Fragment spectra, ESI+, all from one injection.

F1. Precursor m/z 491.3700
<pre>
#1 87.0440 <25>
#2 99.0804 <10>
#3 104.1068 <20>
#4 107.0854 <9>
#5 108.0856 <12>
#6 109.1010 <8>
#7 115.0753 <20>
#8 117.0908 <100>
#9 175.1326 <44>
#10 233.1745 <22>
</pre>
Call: Fragments with one fitting formula: 117.0908 C6H13O2+, 115.0753 C6H11O2+, 109.1010 C8H13+, 107.0854 C8H11+, 104.1068 C5H14NO+, 99.0804 C6H11O+, 87.0440 C4H7O2+. Often a marker: 104.1068 (choline); isomers are possible. RT = 640 s

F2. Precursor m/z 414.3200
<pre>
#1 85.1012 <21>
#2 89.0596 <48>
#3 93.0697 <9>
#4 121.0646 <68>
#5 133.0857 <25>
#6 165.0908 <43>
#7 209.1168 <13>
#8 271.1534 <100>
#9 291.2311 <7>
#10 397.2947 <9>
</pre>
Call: C23H44NO5+; most likely C23H40O5 as [M+NH4]+. No structure assigned. Estimated probability 1.00. RT = 641 s.
Possible structures for C23H40O5 [M+NH4]+ (probability): CCCCCCC(C)(C)c1ccc(OCCOCCOCCOCCO)cc1: 0.30; none of these: 0.70
Fragment ions: m/z 397.2947 C23H41O5+ loss of NH3; m/z 271.1534 C14H23O5+; m/z 209.1168 C12H17O3+; m/z 165.0908 C10H13O2+; m/z 121.0646 C8H9O+; m/z 93.0697 C7H9+; m/z 85.1012 C6H13+

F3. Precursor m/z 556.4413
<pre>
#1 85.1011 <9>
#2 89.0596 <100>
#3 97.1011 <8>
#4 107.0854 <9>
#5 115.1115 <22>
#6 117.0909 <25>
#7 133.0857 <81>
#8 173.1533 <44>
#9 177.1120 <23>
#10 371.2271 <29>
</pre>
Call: C28H62NO9+; most likely C28H58O9 as [M+NH4]+. No structure assigned. This scan alone may not settle the call. Estimated probability 0.84. RT = 633 s.
Possible structures for C28H58O9 [M+NH4]+ (probability): Octaethylene glycol monododecyl ether, CCCCCCCCCCCCOCCOCCOCCOCCOCCOCCOCCOCCO: 0.40; none of these: 0.60
Fragment ions: m/z 371.2271 C16H35O9+; m/z 177.1120 C8H17O4+; m/z 173.1533 C10H21O2+; m/z 117.0909 C6H13O2+; m/z 115.1115 C7H15O+; m/z 107.0854 C8H11+; m/z 97.1011 C7H13+; m/z 89.0596 C4H9O2+; m/z 85.1011 C6H13+

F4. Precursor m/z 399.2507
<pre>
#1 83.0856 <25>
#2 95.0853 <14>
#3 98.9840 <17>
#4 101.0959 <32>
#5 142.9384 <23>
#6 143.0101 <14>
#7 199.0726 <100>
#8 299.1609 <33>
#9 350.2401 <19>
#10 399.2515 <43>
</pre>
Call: [M+H]+ of C18H39O7P, probably Tri(butoxyethyl)phosphate, CCCCOCCOP(=O)(OCCOCCCC)OCCOCCCC. Class: Organic phosphoric acids and derivatives. Estimated probability 0.84. RT = 630 s.
Possible structures for C18H39O7P [M+H]+ (probability): Tri(butoxyethyl)phosphate, CCCCOCCOP(=O)(OCCOCCCC)OCCOCCCC: 0.84; none of these: 0.16
Fragment ions: m/z 399.2515 C18H40O7P+ (precursor); m/z 299.1609 C12H28O6P+ (*OP(=O)(OCCOCCCC)OCCOCCCC); m/z 199.0726 C6H16O5P+; m/z 143.0101 C2H8O5P+; m/z 101.0959 C6H13O+ (*CCOCCCC); m/z 98.9840 H4O4P+; m/z 95.0853 C7H11+; m/z 83.0856 C6H11+

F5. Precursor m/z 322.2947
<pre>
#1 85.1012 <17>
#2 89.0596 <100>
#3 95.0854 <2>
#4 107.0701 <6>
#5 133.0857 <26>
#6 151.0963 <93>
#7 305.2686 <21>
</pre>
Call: Tentatively 2-[2-(2-undecoxyethoxy)ethoxy]ethanol, CCCCCCCCCCCOCCOCCOCCO or a related isomer (C17H36O4, [M+NH4]+). Class: Organooxygen compounds. Estimated probability 0.69. RT = 639 s.
Possible structures for C17H36O4 [M+NH4]+ (probability): 2-[2-(2-undecoxyethoxy)ethoxy]ethanol, CCCCCCCCCCCOCCOCCOCCO: 0.69; 2-[2-[2-(9-methyldecoxy)ethoxy]ethoxy]ethanol, CC(C)CCCCCCCCOCCOCCOCCO: 0.07; none of these: 0.24
Fragment ions: m/z 305.2686 C17H37O4+ loss of NH3; m/z 151.0963 C6H15O4+; m/z 107.0701 C4H11O3+; m/z 85.1012 C6H13+

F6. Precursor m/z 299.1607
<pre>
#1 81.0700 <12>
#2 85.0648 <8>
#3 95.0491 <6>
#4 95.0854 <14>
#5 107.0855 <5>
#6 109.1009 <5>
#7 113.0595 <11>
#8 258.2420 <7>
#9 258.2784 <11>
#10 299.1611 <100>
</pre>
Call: Likely Bis(2-butoxyethyl) hydrogen phosphate, CCCCOCCOP(=O)(O)OCCOCCCC or a close isomer (C12H27O6P, [M+H]+). Class: Organic phosphoric acids and derivatives. This scan alone may not settle the call. Estimated probability 0.73. RT = 621 s.
Possible structures for C12H27O6P [M+H]+ (probability): Bis(2-butoxyethyl) hydrogen phosphate, CCCCOCCOP(=O)(O)OCCOCCCC: 0.25; none of these: 0.75
Fragment ions: m/z 299.1611 C12H28O6P+ (precursor); m/z 113.0595 C6H9O2+; m/z 109.1009 C8H13+; m/z 107.0855 C8H11+; m/z 95.0854 C7H11+; m/z 95.0491 C6H7O+; m/z 85.0648 C5H9O+; m/z 81.0700 C6H9+

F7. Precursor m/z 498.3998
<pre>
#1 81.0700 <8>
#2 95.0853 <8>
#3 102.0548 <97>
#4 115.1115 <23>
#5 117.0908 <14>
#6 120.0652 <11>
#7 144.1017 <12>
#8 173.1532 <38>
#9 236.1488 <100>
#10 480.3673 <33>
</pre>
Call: The ion is C25H56NO8+. Class: Organooxygen compounds. This scan alone may not settle the call. Estimated probability 0.93. RT = 619 s.
Fragment ions: m/z 236.1488 C10H22NO5+; m/z 173.1532 C10H21O2+; m/z 117.0908 C6H13O2+; m/z 115.1115 C7H15O+; m/z 95.0853 C7H11+; m/z 81.0700 C6H9+

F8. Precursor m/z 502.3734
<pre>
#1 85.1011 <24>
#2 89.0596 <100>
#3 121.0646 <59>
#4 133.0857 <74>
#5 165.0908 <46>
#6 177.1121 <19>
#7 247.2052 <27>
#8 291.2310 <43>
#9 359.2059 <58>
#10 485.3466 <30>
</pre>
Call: Tentatively CCCCCCCCCc1ccc(OCCOCCOCCOCCOCCOCCO)cc1 or a related isomer (C27H48O7, [M+NH4]+). Class: Benzene and substituted derivatives. Estimated probability 0.51. RT = 640 s.
Possible structures for C27H48O7 [M+NH4]+ (probability): CCCCCCC(C)(C)c1ccc(OCCOCCOCCOCCOCCOCCO)cc1: 0.21; CCCCCCCCCc1ccc(OCCOCCOCCOCCOCCOCCO)cc1: 0.14; none of these: 0.65
Fragment ions: m/z 485.3466 C27H49O7+ loss of NH3; m/z 359.2059 C18H31O7+; m/z 247.2052 C17H27O+; m/z 165.0908 C10H13O2+; m/z 121.0646 C8H9O+; m/z 85.1011 C6H13+

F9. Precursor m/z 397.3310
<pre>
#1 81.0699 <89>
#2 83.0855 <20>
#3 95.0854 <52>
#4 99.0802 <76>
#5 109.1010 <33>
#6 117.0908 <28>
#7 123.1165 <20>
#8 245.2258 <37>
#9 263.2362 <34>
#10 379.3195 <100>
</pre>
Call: Probably MG 21:2, C24H44O4, as [M+H]+. Estimated probability 0.84. RT = 633 s.
Fragment ions: m/z 379.3195 C24H43O3+ loss of H2O; m/z 263.2362 C18H31O+; m/z 123.1165 C9H15+; m/z 117.0908 C6H13O2+; m/z 109.1010 C8H13+; m/z 99.0802 C6H11O+; m/z 95.0854 C7H11+; m/z 83.0855 C6H11+; m/z 81.0699 C6H9+

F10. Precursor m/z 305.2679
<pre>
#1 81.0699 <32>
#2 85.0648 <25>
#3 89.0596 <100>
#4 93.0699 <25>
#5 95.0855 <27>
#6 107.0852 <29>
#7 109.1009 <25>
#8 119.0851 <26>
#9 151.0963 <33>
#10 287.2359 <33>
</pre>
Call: Tentatively 2-[2-(2-undecoxyethoxy)ethoxy]ethanol, CCCCCCCCCCCOCCOCCOCCO or a related isomer (C17H36O4, [M+H]+). Class: Organooxygen compounds. This scan alone may not settle the call. Estimated probability 0.53. RT = 639 s.
Possible structures for C17H36O4 [M+H]+ (probability): 2-[2-(2-undecoxyethoxy)ethoxy]ethanol, CCCCCCCCCCCOCCOCCOCCO: 0.53; 2-[2-[2-(8-methyldecoxy)ethoxy]ethoxy]ethanol, CCC(C)CCCCCCCOCCOCCOCCO: 0.03; 2-[2-[2-(2-methyldecoxy)ethoxy]ethoxy]ethanol, CCCCCCCCC(C)COCCOCCOCCO: 0.03; none of these: 0.41
Fragment ions: m/z 151.0963 C6H15O4+; m/z 119.0851 C9H11+; m/z 109.1009 C8H13+; m/z 107.0852 C8H11+; m/z 95.0855 C7H11+; m/z 93.0699 C7H9+; m/z 85.0648 C5H9O+; m/z 81.0699 C6H9+

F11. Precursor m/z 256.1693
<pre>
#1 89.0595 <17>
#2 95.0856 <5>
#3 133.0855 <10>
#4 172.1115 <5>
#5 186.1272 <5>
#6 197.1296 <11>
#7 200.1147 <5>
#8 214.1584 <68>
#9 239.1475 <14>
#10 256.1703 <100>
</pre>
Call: Tentative composition C17H22NO+. Estimated probability 0.78. RT = 629 s.
Fragment ions: m/z 256.1703 C17H22NO+ (precursor); m/z 214.1584 C15H20N+ loss of C2H2O; m/z 186.1272 C13H16N+ loss of C4H6O; m/z 172.1115 C12H14N+ loss of C5H8O; m/z 95.0856 C7H11+

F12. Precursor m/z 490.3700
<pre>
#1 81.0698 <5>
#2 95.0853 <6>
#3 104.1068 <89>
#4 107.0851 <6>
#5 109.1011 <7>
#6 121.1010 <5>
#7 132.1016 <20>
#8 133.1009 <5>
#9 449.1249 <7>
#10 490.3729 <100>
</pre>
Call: Tentative composition C24H53NNaO7+. This ion alone may not settle the call. Estimated probability 0.76. RT = 637 s.
Fragment ions: m/z 490.3729 C24H53NNaO7+ (precursor); m/z 132.1016 C6H14NO2+; m/z 109.1011 C8H13+; m/z 107.0851 C8H11+; m/z 104.1068 C5H14NO+; m/z 95.0853 C7H11+; m/z 81.0698 C6H9+

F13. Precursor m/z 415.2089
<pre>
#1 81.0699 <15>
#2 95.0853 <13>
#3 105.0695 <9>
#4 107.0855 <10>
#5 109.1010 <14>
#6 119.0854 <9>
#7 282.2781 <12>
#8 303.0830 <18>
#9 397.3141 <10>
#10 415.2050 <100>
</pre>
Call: Fragments with one fitting formula: 119.0854 C9H11+, 109.1010 C8H13+, 107.0855 C8H11+, 105.0695 C8H9+, 95.0853 C7H11+, 81.0699 C6H9+. Ranked ion formulas (unconfirmed): C17H36O9P+ (80% of fragment height). RT = 635 s

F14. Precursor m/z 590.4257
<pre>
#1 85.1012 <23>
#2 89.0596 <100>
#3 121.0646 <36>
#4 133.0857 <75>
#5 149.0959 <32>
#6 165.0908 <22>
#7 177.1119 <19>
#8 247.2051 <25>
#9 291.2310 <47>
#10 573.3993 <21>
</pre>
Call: Tentatively CCCCCCCCCc1ccc(OCCOCCOCCOCCOCCOCCOCCOCCO)cc1 or a related isomer (C31H56O9, [M+NH4]+). Class: Phenol ethers. Estimated probability 0.52. RT = 639 s.
Possible structures for C31H56O9 [M+NH4]+ (probability): CCCCCCCCCc1ccc(OCCOCCOCCOCCOCCOCCOCCOCCO)cc1: 0.30; CCCCCCC(C)(C)c1ccc(OCCOCCOCCOCCOCCOCCOCCOCCO)cc1: 0.20; none of these: 0.50
Fragment ions: m/z 573.3993 C31H57O9+ loss of NH3; m/z 291.2310 C19H31O2+; m/z 247.2051 C17H27O+; m/z 165.0908 C10H13O2+; m/z 149.0959 C10H13O+; m/z 121.0646 C8H9O+; m/z 85.1012 C6H13+

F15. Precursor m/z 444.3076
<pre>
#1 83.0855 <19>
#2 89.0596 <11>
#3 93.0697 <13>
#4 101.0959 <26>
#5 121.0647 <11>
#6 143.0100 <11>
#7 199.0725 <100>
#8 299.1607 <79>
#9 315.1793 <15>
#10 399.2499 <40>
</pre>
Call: C20H47NO7P+; most likely C20H43O7P as [M+NH4]+. No structure assigned. This scan alone may not settle the call. Estimated probability 0.77. RT = 625 s.
Fragment ions: m/z 399.2499 C18H40O7P+ loss of C2H7N; m/z 299.1607 C12H28O6P+; m/z 199.0725 C6H16O5P+; m/z 143.0100 C2H8O5P+; m/z 121.0647 C8H9O+; m/z 101.0959 C6H13O+; m/z 93.0697 C7H9+; m/z 89.0596 C4H9O2+; m/z 83.0855 C6H11+

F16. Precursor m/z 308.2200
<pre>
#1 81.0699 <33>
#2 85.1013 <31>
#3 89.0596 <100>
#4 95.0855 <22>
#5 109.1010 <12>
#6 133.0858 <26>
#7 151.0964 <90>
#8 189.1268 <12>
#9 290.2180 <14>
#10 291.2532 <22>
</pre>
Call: Fragments with one fitting formula: 109.1010 C8H13+, 95.0855 C7H11+, 89.0596 C4H9O2+, 85.1013 C6H13+, 81.0699 C6H9+. Often a marker: 89.0596 (polyethylene glycol unit); isomers are possible. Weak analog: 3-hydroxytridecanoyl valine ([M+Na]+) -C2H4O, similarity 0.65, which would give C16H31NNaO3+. RT = 622 s

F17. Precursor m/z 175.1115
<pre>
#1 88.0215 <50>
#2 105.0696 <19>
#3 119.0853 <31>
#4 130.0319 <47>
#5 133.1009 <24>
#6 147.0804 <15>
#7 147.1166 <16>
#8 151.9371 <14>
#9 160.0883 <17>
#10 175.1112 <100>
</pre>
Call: The ion is C12H15O+. Estimated probability 0.99. RT = 621 s.
Fragment ions: m/z 175.1112 C12H15O+ (precursor); m/z 160.0883 C11H12O+•; m/z 147.1166 C11H15+ loss of CO; m/z 147.0804 C10H11O+ loss of C2H4; m/z 119.0853 C9H11+ loss of C3H4O; m/z 105.0696 C8H9+ loss of C4H6O

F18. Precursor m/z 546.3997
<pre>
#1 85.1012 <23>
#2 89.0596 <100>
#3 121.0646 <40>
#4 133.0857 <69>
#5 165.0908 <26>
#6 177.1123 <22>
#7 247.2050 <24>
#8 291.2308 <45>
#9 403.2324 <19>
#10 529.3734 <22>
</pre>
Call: Tentatively CCCCCCCCCc1ccc(OCCOCCOCCOCCOCCOCCOCCO)cc1 or a related isomer (C29H52O8, [M+NH4]+). Class: Benzene and substituted derivatives. Estimated probability 0.52. RT = 640 s.
Possible structures for C29H52O8 [M+NH4]+ (probability): CCCCCCCCCc1ccc(OCCOCCOCCOCCOCCOCCOCCO)cc1: 0.22; CCCCCCC(C)(C)c1ccc(OCCOCCOCCOCCOCCOCCOCCO)cc1: 0.18; none of these: 0.60
Fragment ions: m/z 529.3734 C29H53O8+ loss of NH3; m/z 403.2324 C20H35O8+; m/z 291.2308 C19H31O2+; m/z 247.2050 C17H27O+; m/z 165.0908 C10H13O2+; m/z 121.0646 C8H9O+; m/z 85.1012 C6H13+

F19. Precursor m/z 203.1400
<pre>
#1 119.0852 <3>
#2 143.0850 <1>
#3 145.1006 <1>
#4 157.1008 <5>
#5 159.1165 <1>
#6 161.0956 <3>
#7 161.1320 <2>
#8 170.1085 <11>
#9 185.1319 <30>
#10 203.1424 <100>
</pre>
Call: C14H19O+; most likely C14H18O as [M+H]+. No structure assigned. Estimated probability 0.73. RT = 621 s.
Fragment ions: m/z 203.1424 C14H19O+ (precursor); m/z 185.1319 C14H17+ loss of H2O; m/z 170.1085 C13H14+•; m/z 161.1320 C12H17+ loss of C2H2O; m/z 161.0956 C11H13O+ loss of C3H6; m/z 157.1008 C12H13+ loss of C2H6O; m/z 119.0852 C9H11+ loss of C5H8O

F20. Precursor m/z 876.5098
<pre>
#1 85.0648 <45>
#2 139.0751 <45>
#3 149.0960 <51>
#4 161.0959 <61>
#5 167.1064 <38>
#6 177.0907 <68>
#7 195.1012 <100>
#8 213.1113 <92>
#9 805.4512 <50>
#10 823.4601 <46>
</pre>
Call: Tentatively CC1=CC(C)CC2(C)CCC(O2)C23CCC(C)(CC(O2)C2OC(C)(CC2=O)C2OC4(CCCC(O4)C(C)C(=O)OC4CC(C5(O)OCCC(C)C5O)OC4C=C1)CCC2O)O3 or a related isomer (C47H70O14, [M+NH4]+). Estimated probability 0.51. RT = 637 s.
Fragment ions: m/z 823.4601 C47H67O12+ loss of 2 H2O + NH3; m/z 805.4512 C47H65O11+ loss of H9NO3; m/z 213.1113 C11H17O4+; m/z 195.1012 C11H15O3+; m/z 177.0907 C11H13O2+; m/z 167.1064 C10H15O2+; m/z 161.0959 C11H13O+; m/z 149.0960 C10H13O+; m/z 139.0751 C8H11O2+; m/z 85.0648 C5H9O+

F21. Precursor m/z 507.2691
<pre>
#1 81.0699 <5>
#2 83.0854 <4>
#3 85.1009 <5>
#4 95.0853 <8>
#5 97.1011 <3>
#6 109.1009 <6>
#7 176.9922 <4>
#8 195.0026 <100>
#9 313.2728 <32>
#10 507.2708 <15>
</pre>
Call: Probably LPG 16:0, C22H45O9P, as [M+Na]+. Estimated probability 0.88. RT = 623 s.
Fragment ions: m/z 507.2708 C22H45NaO9P+ (precursor); m/z 313.2728 C19H37O3+; m/z 195.0026 C3H9NaO6P+; m/z 109.1009 C8H13+; m/z 95.0853 C7H11+; m/z 85.1009 C6H13+; m/z 81.0699 C6H9+

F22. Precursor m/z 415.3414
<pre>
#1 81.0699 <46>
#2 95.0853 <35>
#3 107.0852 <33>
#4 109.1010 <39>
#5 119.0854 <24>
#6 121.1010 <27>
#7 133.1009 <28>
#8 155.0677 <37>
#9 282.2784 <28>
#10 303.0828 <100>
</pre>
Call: C24H47O5+; most likely C24H46O5 as [M+H]+. No structure assigned. Class: Fatty Acyls. This scan alone may not settle the call. Estimated probability 0.89. RT = 635 s.
Possible structures for C24H46O5 [M+H]+ (probability): 2,2-bis(hydroxymethyl)butyl (Z)-12-hydroxyoctadec-9-enoate, CCCCCCC(O)CC=CCCCCCCCC(=O)OCC(CC)(CO)CO: 0.32; none of these: 0.68
Fragment ions: m/z 119.0854 C9H11+; m/z 109.1010 C8H13+; m/z 107.0852 C8H11+; m/z 95.0853 C7H11+; m/z 81.0699 C6H9+

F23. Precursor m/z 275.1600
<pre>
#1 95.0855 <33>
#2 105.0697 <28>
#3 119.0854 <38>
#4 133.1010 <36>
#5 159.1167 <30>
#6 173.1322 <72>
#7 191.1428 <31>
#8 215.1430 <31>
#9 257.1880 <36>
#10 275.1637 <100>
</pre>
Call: Fragments with one fitting formula: 119.0854 C9H11+, 105.0697 C8H9+, 95.0855 C7H11+. RT = 626 s

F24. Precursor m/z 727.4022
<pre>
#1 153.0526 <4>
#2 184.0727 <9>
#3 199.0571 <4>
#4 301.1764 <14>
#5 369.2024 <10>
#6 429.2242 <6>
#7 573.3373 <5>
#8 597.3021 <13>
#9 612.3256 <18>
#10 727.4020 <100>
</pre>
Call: Ranked ion formulas (unconfirmed): C39H60NaO11+ (95% of fragment height). RT = 632 s

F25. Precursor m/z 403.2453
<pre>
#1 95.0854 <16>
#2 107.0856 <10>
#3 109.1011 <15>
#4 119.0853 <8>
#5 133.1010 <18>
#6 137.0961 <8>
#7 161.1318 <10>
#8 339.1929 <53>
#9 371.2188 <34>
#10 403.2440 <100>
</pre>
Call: Tentative composition C22H36NaO5+. Estimated probability 0.52. RT = 631 s.
Fragment ions: m/z 403.2440 C22H36NaO5+ (precursor); m/z 371.2188 C21H32NaO4+ loss of CH4O; m/z 161.1318 C12H17+; m/z 137.0961 C9H13O+; m/z 119.0853 C9H11+; m/z 109.1011 C8H13+; m/z 107.0856 C8H11+; m/z 95.0854 C7H11+

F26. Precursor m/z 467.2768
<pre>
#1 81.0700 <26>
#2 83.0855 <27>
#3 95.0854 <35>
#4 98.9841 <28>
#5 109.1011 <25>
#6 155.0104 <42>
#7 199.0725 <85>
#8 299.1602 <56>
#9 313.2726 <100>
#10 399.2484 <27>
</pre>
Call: Tentative composition C22H44O8P+. This scan alone may not settle the call. Estimated probability 0.79. RT = 624 s.
Fragment ions: m/z 399.2484 C18H40O7P+ loss of C4H4O; m/z 313.2726 C19H37O3+; m/z 299.1602 C12H28O6P+; m/z 199.0725 C6H16O5P+; m/z 155.0104 C3H8O5P+; m/z 109.1011 C8H13+; m/z 98.9841 H4O4P+; m/z 95.0854 C7H11+; m/z 83.0855 C6H11+; m/z 81.0700 C6H9+

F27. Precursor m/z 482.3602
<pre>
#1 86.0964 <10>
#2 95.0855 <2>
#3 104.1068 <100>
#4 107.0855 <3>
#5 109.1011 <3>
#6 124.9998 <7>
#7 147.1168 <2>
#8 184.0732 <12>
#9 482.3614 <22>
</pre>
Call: Probably LPC O-16:0, C24H52NO6P, as [M+H]+. Estimated probability 0.82. RT = 623 s.
Fragment ions: m/z 482.3614 C24H53NO6P+ (precursor); m/z 184.0732 C5H15NO4P+; m/z 124.9998 C2H6O4P+; m/z 104.1068 C5H14NO+; m/z 86.0964 C5H12N+

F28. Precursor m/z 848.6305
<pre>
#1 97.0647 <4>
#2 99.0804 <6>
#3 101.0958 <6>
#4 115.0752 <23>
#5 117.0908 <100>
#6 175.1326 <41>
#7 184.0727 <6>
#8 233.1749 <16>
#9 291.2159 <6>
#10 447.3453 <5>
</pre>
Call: [M+NH4]+ of C42H86O15, probably CC(O)COC(C)COC(C)COC(C)COC(C)COC(C)COC(C)COC(C)COC(C)COC(C)COC(C)COC(C)COC(C)COC(C)CO. Class: Organooxygen compounds. Estimated probability 0.78. RT = 618 s.
Possible structures for C42H86O15 [M+NH4]+ (probability): CC(O)COC(C)COC(C)COC(C)COC(C)COC(C)COC(C)COC(C)COC(C)COC(C)COC(C)COC(C)COC(C)COC(C)CO: 0.78; none of these: 0.22
Fragment ions: m/z 447.3453 C28H47O4+; m/z 291.2159 C15H31O5+; m/z 233.1749 C12H25O4+; m/z 175.1326 C9H19O3+; m/z 117.0908 C6H13O2+; m/z 115.0752 C6H11O2+; m/z 101.0958 C6H13O+; m/z 99.0804 C6H11O+; m/z 97.0647 C6H9O+

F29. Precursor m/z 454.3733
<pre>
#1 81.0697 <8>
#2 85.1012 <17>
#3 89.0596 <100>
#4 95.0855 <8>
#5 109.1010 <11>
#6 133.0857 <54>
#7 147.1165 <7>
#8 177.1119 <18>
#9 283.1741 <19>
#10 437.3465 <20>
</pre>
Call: Tentatively CCCCCCCCCCCOCCOCCOCCOCCOCCOCCO or a related isomer (C23H48O7, [M+NH4]+). Class: Organooxygen compounds. Estimated probability 0.62. RT = 637 s.
Possible structures for C23H48O7 [M+NH4]+ (probability): CCCCCCCCCCCOCCOCCOCCOCCOCCOCCO: 0.62; none of these: 0.38
Fragment ions: m/z 437.3465 C23H49O7+ loss of NH3; m/z 283.1741 C12H27O7+; m/z 177.1119 C8H17O4+; m/z 147.1165 C11H15+; m/z 109.1010 C8H13+; m/z 95.0855 C7H11+; m/z 89.0596 C4H9O2+; m/z 85.1012 C6H13+; m/z 81.0697 C6H9+

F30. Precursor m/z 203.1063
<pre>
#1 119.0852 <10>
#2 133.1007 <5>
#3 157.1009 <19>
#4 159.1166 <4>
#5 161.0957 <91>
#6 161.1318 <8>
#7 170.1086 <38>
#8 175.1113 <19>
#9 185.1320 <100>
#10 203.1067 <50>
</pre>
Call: The ion is C13H15O2+. Estimated probability 0.98. RT = 620 s.
Fragment ions: m/z 203.1067 C13H15O2+ (precursor); m/z 175.1113 C12H15O+ loss of CO; m/z 161.0957 C11H13O+ loss of C2H2O; m/z 157.1009 C12H13+ loss of CH2O2; m/z 119.0852 C9H11+ loss of C4H4O2
